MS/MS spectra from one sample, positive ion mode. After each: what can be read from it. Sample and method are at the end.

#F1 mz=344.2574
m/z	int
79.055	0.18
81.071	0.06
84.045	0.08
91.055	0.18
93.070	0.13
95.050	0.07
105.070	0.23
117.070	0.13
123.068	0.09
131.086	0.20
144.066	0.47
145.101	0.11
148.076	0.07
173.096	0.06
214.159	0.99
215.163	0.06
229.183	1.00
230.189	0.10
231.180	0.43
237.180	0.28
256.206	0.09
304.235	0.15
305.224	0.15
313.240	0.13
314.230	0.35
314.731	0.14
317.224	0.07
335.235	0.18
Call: Fragments with one fitting formula: 173.096 C12H13O+, 148.076 C9H10NO+, 144.066 C6H10NO3+, 131.086 C10H11+, 117.070 C9H9+, 105.070 C8H9+, 95.050 C6H7O+, 93.070 C7H9+, 91.055 C7H7+, 84.045 C4H6NO+, 81.071 C6H9+, 79.055 C6H7+. Commonly read as 91.055 (benzyl or tropylium), though other structures fit. Retention time: 7.5 min.

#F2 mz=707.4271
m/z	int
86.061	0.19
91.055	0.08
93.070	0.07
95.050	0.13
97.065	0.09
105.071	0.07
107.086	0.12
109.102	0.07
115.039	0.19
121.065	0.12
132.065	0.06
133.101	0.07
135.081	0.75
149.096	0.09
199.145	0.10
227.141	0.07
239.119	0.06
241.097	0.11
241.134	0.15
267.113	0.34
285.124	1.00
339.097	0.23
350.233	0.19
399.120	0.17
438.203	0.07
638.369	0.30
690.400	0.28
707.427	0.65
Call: Fragments with one fitting formula: 149.096 C10H13O+, 135.081 C9H11O+, 121.065 C8H9O+, 115.039 C5H7O3+, 109.102 C8H13+, 107.086 C8H11+, 105.071 C8H9+, 97.065 C6H9O+, 95.050 C6H7O+, 93.070 C7H9+, 91.055 C7H7+, 86.061 C4H8NO+. Candidate ion formulas, none certain: C33H63N4O10S+ (97% of fragment height). Retention time: 7.6 min.

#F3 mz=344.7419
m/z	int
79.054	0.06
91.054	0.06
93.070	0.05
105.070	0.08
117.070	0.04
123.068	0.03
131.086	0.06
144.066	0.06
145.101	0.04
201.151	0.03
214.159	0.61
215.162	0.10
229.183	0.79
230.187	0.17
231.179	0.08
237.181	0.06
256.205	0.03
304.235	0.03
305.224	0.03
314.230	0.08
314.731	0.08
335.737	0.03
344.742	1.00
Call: Fragments with one fitting formula: 144.066 C6H10NO3+, 131.086 C10H11+, 117.070 C9H9+, 105.070 C8H9+, 93.070 C7H9+, 79.054 C6H7+. Retention time: 7.6 min.

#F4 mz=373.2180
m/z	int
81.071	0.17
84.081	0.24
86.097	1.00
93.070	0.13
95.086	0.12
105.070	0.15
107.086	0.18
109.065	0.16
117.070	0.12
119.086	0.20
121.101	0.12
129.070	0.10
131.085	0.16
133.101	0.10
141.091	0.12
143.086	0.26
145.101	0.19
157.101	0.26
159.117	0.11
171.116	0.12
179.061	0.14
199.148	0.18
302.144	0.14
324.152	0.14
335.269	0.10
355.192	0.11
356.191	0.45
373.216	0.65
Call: Fragments with one fitting formula: 159.117 C12H15+, 143.086 C11H11+, 141.091 C8H13O2+, 131.085 C10H11+, 129.070 C10H9+, 121.101 C9H13+, 119.086 C9H11+, 117.070 C9H9+, 109.065 C7H9O+, 107.086 C8H11+, 105.070 C8H9+, 95.086 C7H11+, 93.070 C7H9+, 86.097 C5H12N+, 84.081 C5H10N+, 81.071 C6H9+. Commonly read as 86.097 (leucine or isoleucine immonium), 84.081 (lysine or pipecolate immonium), though other structures fit. Retention time: 7.6 min.

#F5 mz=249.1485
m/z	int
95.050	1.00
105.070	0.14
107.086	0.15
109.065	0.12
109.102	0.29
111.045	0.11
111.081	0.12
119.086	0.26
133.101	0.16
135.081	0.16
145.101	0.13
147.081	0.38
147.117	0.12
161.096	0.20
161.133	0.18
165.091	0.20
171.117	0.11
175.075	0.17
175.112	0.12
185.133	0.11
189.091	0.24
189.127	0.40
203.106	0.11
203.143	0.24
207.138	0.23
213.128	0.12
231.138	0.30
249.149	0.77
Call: Ion C15H21O3+, likely [M+H]+ of C15H20O3; structure open. Retention time: 7.6 min.
Peak assignments: 249.149 C15H21O3+ (precursor) | 231.138 C15H19O2+ (H2O lost) | 213.128 C15H17O+ (2 H2O lost) | 207.138 C13H19O2+ (C2H2O lost) | 203.143 C14H19O+ (CH2O2 lost) | 203.106 C13H15O2+ (C2H6O lost) | 189.127 C13H17O+ (C2H4O2 lost) | 189.091 C12H13O2+ (C3H8O lost) | 185.133 C14H17+ (CH2O2 + H2O lost) | 175.112 C12H15O+ (C3H6O2 lost) | 175.075 C11H11O2+ (C4H10O lost) | 171.117 C13H15+ (C2H6O3 lost) | 165.091 C10H13O2+ (C5H8O lost) | 161.133 C12H17+ (C3H4O3 lost) | 161.096 C11H13O+ (C4H8O2 lost) | 147.117 C11H15+ | 147.081 C10H11O+ | 135.081 C9H11O+ | 119.086 C9H11+ | 111.081 C7H11O+ | 111.045 C6H7O2+ | 109.102 C8H13+ | 109.065 C7H9O+ | 107.086 C8H11+ | 105.070 C8H9+ | 95.050 C6H7O+

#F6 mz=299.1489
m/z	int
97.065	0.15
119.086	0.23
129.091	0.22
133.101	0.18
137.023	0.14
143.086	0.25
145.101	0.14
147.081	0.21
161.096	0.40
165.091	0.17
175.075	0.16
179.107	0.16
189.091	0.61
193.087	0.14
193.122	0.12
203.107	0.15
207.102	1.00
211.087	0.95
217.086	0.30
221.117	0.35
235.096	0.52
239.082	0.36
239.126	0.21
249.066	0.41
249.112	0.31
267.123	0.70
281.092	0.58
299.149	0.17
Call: Ion formula probably C15H23O6+. Retention time: 7.6 min.
Peak assignments: 299.149 C15H23O6+ (precursor) | 267.123 C14H19O5+ (CH4O lost) | 235.096 C13H15O4+ (C2H8O2 lost) | 217.086 C13H13O3+ (C2H10O3 lost) | 207.102 C12H15O3+ (C3H8O3 lost) | 203.107 C13H15O2+ (C2H8O4 lost) | 193.087 C11H13O3+ | 189.091 C12H13O2+ | 179.107 C11H15O2+ | 165.091 C10H13O2+ | 161.096 C11H13O+ | 147.081 C10H11O+ | 143.086 C11H11+ | 137.023 C7H5O3+ | 129.091 C7H13O2+ | 119.086 C9H11+ | 97.065 C6H9O+

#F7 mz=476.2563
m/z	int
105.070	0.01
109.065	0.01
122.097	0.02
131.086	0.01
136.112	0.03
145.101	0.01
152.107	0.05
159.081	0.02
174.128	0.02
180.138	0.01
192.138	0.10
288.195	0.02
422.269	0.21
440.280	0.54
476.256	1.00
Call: Precursor loses HCl to 440.280. Fragments with one fitting formula: 152.107 C9H14NO+. Retention time: 7.6 min.

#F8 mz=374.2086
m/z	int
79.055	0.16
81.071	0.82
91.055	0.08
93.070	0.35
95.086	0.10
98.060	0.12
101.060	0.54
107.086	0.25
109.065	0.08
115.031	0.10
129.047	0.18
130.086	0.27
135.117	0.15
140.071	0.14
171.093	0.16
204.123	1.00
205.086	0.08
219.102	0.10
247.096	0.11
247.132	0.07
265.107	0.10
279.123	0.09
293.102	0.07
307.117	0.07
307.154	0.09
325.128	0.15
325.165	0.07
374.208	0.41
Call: Fragments with one fitting formula: 140.071 C7H10NO2+, 135.117 C10H15+, 130.086 C6H12NO2+, 109.065 C7H9O+, 107.086 C8H11+, 101.060 C5H9O2+, 98.060 C5H8NO+, 95.086 C7H11+, 93.070 C7H9+, 91.055 C7H7+, 81.071 C6H9+, 79.055 C6H7+. Retention time: 7.6 min.

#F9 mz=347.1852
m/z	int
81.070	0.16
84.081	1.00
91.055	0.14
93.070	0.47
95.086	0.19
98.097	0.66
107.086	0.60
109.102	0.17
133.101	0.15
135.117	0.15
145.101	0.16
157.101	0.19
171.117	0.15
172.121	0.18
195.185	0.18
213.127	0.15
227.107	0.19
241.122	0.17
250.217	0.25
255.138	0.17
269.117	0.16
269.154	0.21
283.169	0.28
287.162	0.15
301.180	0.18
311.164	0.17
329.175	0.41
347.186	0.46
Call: Precursor loses H2O to 329.175, 2 H2O to 311.164, CH2O2 to 301.180, CH2O2 + H2O to 283.169. Fragments with one fitting formula: 171.117 C13H15+, 157.101 C12H13+, 135.117 C10H15+, 109.102 C8H13+, 107.086 C8H11+, 98.097 C6H12N+, 95.086 C7H11+, 93.070 C7H9+, 91.055 C7H7+, 84.081 C5H10N+, 81.070 C6H9+. Commonly read as 84.081 (lysine or pipecolate immonium), though other structures fit. Retention time: 7.6 min.

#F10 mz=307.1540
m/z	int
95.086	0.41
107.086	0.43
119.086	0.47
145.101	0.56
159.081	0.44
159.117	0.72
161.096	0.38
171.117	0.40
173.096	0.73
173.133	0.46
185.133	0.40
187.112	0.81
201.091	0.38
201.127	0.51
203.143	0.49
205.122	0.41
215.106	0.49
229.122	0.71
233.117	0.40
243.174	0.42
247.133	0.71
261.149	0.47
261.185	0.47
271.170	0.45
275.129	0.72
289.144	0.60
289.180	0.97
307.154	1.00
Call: Composition C17H23O5+; not identified further. Retention time: 7.7 min.
Peak assignments: 307.154 C17H23O5+ (precursor) | 289.144 C17H21O4+ (H2O lost) | 275.129 C16H19O4+ (CH4O lost) | 261.149 C16H21O3+ (CH2O2 lost) | 247.133 C15H19O3+ (C2H4O2 lost) | 229.122 C15H17O2+ (C2H6O3 lost) | 205.122 C13H17O2+ | 203.143 C14H19O+ | 201.127 C14H17O+ | 201.091 C13H13O2+ | 187.112 C13H15O+ | 185.133 C14H17+ | 173.133 C13H17+ | 173.096 C12H13O+ | 171.117 C13H15+ | 161.096 C11H13O+ | 159.117 C12H15+ | 159.081 C11H11O+ | 119.086 C9H11+ | 107.086 C8H11+ | 95.086 C7H11+

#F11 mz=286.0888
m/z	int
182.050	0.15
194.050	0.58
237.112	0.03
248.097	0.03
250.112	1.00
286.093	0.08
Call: Ion C11H17ClN5S+, likely [M+H]+ of C11H16ClN5S; structure open. Retention time: 7.7 min.
Peak assignments: 250.112 C11H16N5S+ (HCl lost) | 194.050 C7H8N5S+ (C4H9Cl lost) | 182.050 C6H8N5S+

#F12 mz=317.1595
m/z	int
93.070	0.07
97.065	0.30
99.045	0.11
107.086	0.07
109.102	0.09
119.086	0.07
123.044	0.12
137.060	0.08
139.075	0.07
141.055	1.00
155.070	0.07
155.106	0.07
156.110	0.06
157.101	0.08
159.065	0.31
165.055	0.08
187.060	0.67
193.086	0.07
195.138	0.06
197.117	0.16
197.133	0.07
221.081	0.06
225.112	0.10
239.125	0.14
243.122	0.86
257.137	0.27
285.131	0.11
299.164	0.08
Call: Ion C15H25O7+, likely [M+H]+ of C15H24O7; structure open. Retention time: 7.7 min.
Peak assignments: 243.122 C12H19O5+ (C3H6O2 lost) | 225.112 C12H17O4+ (C3H8O3 lost) | 221.081 C12H13O4+ (C3H12O3 lost) | 197.117 C11H17O3+ | 195.138 C12H19O2+ | 187.060 C8H11O5+ | 165.055 C9H9O3+ | 159.065 C7H11O4+ | 157.101 C12H13+ | 155.106 C9H15O2+ | 155.070 C8H11O3+ | 141.055 C7H9O3+ | 139.075 C8H11O2+ | 137.060 C8H9O2+ | 123.044 C7H7O2+ | 119.086 C9H11+ | 109.102 C8H13+ | 107.086 C8H11+ | 99.045 C5H7O2+ | 97.065 C6H9O+ | 93.070 C7H9+

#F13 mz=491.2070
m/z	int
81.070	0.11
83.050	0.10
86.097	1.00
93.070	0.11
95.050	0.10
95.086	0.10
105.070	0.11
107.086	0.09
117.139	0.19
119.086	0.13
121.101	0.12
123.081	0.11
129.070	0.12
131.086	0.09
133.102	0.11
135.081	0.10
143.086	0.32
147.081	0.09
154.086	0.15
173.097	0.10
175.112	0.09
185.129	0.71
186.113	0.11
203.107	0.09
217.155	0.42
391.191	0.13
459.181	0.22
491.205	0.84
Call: Precursor loses CH4O to 459.181. Fragments with one fitting formula: 154.086 C8H12NO2+, 143.086 C11H11+, 135.081 C9H11O+, 131.086 C10H11+, 129.070 C10H9+, 123.081 C8H11O+, 121.101 C9H13+, 119.086 C9H11+, 117.139 C6H17N2+, 107.086 C8H11+, 105.070 C8H9+, 95.086 C7H11+, 95.050 C6H7O+, 93.070 C7H9+, 86.097 C5H12N+, 83.050 C5H7O+, 81.070 C6H9+. Commonly read as 86.097 (leucine or isoleucine immonium), though other structures fit. Candidate ion formulas, none certain: C22H31N6O5S+ (100% of fragment height). Retention time: 7.7 min.

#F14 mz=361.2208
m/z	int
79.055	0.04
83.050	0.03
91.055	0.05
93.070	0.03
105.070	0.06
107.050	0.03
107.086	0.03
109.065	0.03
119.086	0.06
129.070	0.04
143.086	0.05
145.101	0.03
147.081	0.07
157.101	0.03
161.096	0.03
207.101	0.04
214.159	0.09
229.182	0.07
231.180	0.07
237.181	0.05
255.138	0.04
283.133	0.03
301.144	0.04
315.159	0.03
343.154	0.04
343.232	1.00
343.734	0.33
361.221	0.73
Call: Fragments with one fitting formula: 147.081 C10H11O+, 119.086 C9H11+, 105.070 C8H9+, 91.055 C7H7+. Retention time: 7.7 min.

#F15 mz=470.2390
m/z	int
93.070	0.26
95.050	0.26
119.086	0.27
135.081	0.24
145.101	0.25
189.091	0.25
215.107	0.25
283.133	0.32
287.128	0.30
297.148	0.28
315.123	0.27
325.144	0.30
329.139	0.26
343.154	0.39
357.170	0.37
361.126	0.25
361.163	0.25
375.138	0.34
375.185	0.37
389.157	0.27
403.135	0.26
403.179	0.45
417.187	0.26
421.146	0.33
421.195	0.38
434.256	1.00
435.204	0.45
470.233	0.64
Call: Precursor loses H2O + NH3 to 435.204. Fragments with one fitting formula: 135.081 C9H11O+, 119.086 C9H11+, 95.050 C6H7O+, 93.070 C7H9+. Retention time: 7.8 min.

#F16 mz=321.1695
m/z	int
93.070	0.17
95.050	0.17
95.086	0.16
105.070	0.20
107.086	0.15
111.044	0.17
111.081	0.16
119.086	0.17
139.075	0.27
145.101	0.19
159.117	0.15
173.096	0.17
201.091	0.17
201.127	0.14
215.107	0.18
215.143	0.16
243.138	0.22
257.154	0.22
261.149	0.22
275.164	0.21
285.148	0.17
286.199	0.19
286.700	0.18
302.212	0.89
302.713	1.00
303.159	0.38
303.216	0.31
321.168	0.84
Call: Precursor loses H2O to 303.159, CH2O2 to 275.164, C2H4O2 to 261.149, CH2O2 + H2O to 257.154. Fragments with one fitting formula: 173.096 C12H13O+, 159.117 C12H15+, 119.086 C9H11+, 111.081 C7H11O+, 111.044 C6H7O2+, 107.086 C8H11+, 105.070 C8H9+, 95.086 C7H11+, 95.050 C6H7O+, 93.070 C7H9+. Retention time: 7.8 min.

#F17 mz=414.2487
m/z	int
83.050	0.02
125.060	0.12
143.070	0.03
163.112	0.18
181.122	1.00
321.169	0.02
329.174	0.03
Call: Ion C21H36NO7+, likely [M+NH4]+ of C21H32O7; structure open. Retention time: 7.8 min.
Peak assignments: 181.122 C11H17O2+ | 163.112 C11H15O+ | 125.060 C7H9O2+

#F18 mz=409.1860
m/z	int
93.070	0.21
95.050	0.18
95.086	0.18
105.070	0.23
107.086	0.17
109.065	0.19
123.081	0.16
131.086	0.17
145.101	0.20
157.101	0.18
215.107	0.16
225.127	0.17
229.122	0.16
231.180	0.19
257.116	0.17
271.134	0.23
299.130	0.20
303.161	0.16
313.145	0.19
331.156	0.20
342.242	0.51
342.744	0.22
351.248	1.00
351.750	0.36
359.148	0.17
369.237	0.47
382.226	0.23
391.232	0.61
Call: Composition C21H29O8+; not identified further. This scan alone may not settle the call. Retention time: 7.8 min.

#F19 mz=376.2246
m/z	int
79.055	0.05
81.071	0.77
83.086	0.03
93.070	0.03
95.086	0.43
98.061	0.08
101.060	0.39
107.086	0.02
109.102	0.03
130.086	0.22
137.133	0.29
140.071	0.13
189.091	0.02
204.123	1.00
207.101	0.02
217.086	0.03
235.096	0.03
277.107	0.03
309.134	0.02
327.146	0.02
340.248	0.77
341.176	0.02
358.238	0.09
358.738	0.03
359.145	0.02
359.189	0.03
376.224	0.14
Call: Precursor loses HCl to 340.248. Fragments with one fitting formula: 140.071 C7H10NO2+, 137.133 C10H17+, 130.086 C6H12NO2+, 101.060 C5H9O2+, 98.061 C5H8NO+, 95.086 C7H11+, 81.071 C6H9+, 79.055 C6H7+. Retention time: 7.8 min.

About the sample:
Source given for the study: environmental samples
MS platform: Q Exactive
Preparation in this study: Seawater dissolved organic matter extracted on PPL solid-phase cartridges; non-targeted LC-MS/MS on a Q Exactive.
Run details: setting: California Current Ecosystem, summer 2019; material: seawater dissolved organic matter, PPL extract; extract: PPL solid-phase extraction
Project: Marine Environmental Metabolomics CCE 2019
